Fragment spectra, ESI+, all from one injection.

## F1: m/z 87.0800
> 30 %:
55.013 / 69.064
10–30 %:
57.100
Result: Best ion formula, uncertain: C5H11O+. A better scan would help confirm this. Some main peaks are unassigned, so the spectrum may be mixed. Elutes at 13.9 min.

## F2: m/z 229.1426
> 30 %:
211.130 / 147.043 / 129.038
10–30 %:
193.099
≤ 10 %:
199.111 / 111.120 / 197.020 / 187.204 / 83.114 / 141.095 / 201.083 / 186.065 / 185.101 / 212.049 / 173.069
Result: Composition C12H21O4+; not identified further. A better scan would help confirm this. Elutes at 14.0 min.

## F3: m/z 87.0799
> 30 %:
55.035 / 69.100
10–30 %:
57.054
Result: Composition C5H11O+; not identified further. A better scan would help confirm this. Some main peaks are unassigned, so the spectrum may be mixed. Elutes at 13.8 min.

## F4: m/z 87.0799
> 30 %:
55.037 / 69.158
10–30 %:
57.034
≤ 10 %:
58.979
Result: Best ion formula, uncertain: C5H11O+. Some main peaks are unassigned, so the spectrum may be mixed. Elutes at 13.7 min.

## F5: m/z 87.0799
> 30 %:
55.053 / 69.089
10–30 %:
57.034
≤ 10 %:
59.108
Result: Best ion formula, uncertain: C5H11O+. Elutes at 13.9 min.
Ranked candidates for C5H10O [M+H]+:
  Isovaleraldehyde, CC(C)CC=O, p=0.34
  other, p=0.66
Peak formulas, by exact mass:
  55.053 C4H7+ loss of CH4O
  57.034 C3H5O+ loss of C2H6

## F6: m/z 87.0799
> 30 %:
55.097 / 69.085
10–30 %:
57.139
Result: Composition C5H11O+; not identified further. A better scan would help confirm this. Some main peaks are unassigned, so the spectrum may be mixed. Elutes at 13.9 min.

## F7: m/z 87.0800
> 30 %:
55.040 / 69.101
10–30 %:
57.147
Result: Best ion formula, uncertain: C5H11O+. Some main peaks are unassigned, so the spectrum may be mixed. Elutes at 14.1 min.

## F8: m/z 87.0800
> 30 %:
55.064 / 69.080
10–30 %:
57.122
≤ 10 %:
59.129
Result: Best ion formula, uncertain: C5H11O+. A better scan would help confirm this. Some main peaks are unassigned, so the spectrum may be mixed. Elutes at 14.0 min.

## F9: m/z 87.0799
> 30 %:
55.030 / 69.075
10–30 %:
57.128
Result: Composition C5H11O+; not identified further. A better scan would help confirm this. Some main peaks are unassigned, so the spectrum may be mixed. Elutes at 13.8 min.

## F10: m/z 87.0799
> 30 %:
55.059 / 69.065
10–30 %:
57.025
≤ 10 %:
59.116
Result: Best ion formula, uncertain: C5H11O+. Some main peaks are unassigned, so the spectrum may be mixed. Elutes at 14.2 min.

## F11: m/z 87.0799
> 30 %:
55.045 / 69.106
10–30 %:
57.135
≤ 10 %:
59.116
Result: Best ion formula, uncertain: C5H11O+. A better scan would help confirm this. Some main peaks are unassigned, so the spectrum may be mixed. Elutes at 13.8 min.

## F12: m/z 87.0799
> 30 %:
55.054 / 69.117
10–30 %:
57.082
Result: Composition C5H11O+; not identified further. A better scan would help confirm this. Elutes at 13.8 min.
Ranked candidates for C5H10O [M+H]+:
  Isovaleraldehyde, CC(C)CC=O, p=0.11
  Pentanal, CCCCC=O, p=0.07
  2-methylbutanal, CCC(C)C=O, p=0.05
  other, p=0.77
Peak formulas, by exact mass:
  55.054 C4H7+ loss of CH4O

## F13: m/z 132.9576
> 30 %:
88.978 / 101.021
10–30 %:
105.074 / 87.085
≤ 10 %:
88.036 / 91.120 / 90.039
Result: Likely inorganic or metal-containing ion. A better scan would help confirm this. Elutes at 13.8 min.

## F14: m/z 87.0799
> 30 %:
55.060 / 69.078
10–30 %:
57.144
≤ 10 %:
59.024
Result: Ion C5H11O+, likely [M+H]+ of C5H10O; structure open. Some main peaks are unassigned, so the spectrum may be mixed. Elutes at 13.8 min.

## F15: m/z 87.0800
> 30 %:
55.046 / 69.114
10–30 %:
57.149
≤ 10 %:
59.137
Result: Best ion formula, uncertain: C5H11O+. A better scan would help confirm this. Some main peaks are unassigned, so the spectrum may be mixed. Elutes at 14.1 min.

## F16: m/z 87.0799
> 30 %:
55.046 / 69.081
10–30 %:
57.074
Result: Composition C5H11O+; not identified further. A better scan would help confirm this. Some main peaks are unassigned, so the spectrum may be mixed. Elutes at 13.9 min.

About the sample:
Sample origin: Homo sapiens
Mass spectrometer: LTQ Orbitrap Velos (Thermo Scientific)
Material: maternal plasma
Study: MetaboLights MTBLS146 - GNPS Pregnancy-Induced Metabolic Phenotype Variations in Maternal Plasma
